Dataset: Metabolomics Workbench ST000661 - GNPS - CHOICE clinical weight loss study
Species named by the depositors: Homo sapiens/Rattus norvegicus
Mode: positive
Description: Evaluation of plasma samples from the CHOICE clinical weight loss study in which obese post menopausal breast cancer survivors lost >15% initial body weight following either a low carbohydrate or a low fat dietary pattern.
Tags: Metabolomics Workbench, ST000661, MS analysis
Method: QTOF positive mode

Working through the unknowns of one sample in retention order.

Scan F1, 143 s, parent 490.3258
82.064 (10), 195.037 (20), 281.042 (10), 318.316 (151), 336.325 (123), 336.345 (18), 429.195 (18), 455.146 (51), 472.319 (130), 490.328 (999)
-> Formula candidates: C23H50NNaO6P+ (score 0.87, explains 64%). If right, neutral C23H50NO6P, [M+Na]+. If C23H50NNaO6P+: assigned ions: 472.319 C23H48NNaO5P+, 336.325 C20H43NNaO+, 318.316 C22H40N+. Losses from the precursor: H2O to 472.319.

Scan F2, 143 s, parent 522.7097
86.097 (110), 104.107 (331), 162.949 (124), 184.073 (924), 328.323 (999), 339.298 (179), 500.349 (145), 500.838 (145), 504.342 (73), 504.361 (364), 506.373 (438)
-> Small ions: 104.107 C5H14NO+, 86.097 C5H12N+. Commonly read as 104.107 (choline), though other structures fit.

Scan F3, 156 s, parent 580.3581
341.304 (81), 395.322 (34), 439.342 (999, C26H47O5+), 459.220 (129), 520.270 (57), 525.179 (49), 562.347 (66), 580.363 (696, C28H55NO9P+ (precursor))
-> Ion formula C28H55NO9P+; adduct and structure open. Class: Glycerophospholipids. A better scan would help confirm this.

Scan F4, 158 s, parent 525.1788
83.049 (23, C5H7O+), 141.070 (36, C11H9+), 184.072 (68), 185.092 (18), 227.048 (26, C10H12O4P+), 239.048 (66, C11H12O4P+), 337.018 (95), 393.080 (13, C22H19O3P2+), 413.059 (35), 469.095 (15), 469.121 (232, C21H27O8P2+ (C4H8 lost)), 525.180 (999, C25H35O8P2+ (precursor))
-> C25H35O8P2+; most likely C25H34O8P2 as [M+H]+. No structure assigned.
Structure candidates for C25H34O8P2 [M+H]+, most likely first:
- 0.09 CC(C)(C)c1ccc(OP2(=O)OCC3(CO2)COP(=O)(Oc2ccc(C(C)(C)C)cc2)OC3)cc1 (in silico)
- 0.04 CC(C)(C)c1ccccc1OP1(=O)OCC2(CO1)COP(=O)(Oc1ccccc1C(C)(C)C)OC2 (in silico)
- 0.87 not listed

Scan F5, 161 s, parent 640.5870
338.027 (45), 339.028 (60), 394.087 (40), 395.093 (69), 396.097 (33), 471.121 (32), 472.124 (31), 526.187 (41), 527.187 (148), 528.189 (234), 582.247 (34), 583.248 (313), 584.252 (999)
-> Tentative composition C39H78NO5+.

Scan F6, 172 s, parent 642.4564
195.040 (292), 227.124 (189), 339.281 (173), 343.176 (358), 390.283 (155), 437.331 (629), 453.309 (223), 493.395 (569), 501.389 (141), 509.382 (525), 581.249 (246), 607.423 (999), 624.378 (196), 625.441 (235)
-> Losses from the precursor: H2O + NH3 to 607.423.

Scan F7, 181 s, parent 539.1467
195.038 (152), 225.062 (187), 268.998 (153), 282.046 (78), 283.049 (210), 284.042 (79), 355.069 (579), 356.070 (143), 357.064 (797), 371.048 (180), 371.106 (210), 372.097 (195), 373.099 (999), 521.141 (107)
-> Formula candidates: C23H27N2O13+ (score 0.13, explains 97%); C19H31N4O10S2+ (score 0.12, explains 100%). Losses from the precursor: H2O to 521.141.

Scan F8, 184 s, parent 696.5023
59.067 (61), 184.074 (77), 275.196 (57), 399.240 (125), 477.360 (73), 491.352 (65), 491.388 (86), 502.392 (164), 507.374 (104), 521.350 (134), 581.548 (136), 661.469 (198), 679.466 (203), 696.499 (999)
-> Losses from the precursor: H2O + NH3 to 661.469.

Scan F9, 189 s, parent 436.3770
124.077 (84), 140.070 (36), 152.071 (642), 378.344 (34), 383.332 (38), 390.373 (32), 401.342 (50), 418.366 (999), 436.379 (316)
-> Ion formula C27H50NO3+; adduct and structure open.

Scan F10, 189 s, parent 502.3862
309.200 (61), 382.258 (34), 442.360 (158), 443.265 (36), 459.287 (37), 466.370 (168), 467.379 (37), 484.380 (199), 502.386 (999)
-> Losses from the precursor: H2O to 484.380, 2 H2O to 466.370.

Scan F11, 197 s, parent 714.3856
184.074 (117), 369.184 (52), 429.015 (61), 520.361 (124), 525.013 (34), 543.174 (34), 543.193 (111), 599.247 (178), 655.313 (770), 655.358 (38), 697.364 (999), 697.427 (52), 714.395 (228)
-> Formula candidates: C39H56NO11+ (score 0.13, explains 75%). Losses from the precursor: NH3 to 697.364, C3H9N to 655.313.

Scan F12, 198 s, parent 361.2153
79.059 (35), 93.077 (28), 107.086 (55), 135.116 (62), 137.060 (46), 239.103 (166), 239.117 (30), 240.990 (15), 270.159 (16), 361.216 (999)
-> Small ions: 135.116 C10H15+, 107.086 C8H11+.

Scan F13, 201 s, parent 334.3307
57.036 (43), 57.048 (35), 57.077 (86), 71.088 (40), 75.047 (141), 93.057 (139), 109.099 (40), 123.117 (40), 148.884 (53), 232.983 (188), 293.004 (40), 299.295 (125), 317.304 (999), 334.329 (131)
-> Tentative composition C19H44NO3+. A better scan would help confirm this.

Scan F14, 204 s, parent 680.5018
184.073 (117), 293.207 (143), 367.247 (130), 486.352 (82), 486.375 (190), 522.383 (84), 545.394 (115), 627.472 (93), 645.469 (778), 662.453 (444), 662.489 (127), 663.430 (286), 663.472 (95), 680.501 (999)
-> Losses from the precursor: H2O + NH3 to 645.469.

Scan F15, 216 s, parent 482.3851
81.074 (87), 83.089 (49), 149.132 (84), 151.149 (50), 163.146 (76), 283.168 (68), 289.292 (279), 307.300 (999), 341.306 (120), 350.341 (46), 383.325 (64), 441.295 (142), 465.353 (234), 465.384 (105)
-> Formula candidates: C28H52NO5+ (score 0.20, explains 49%).
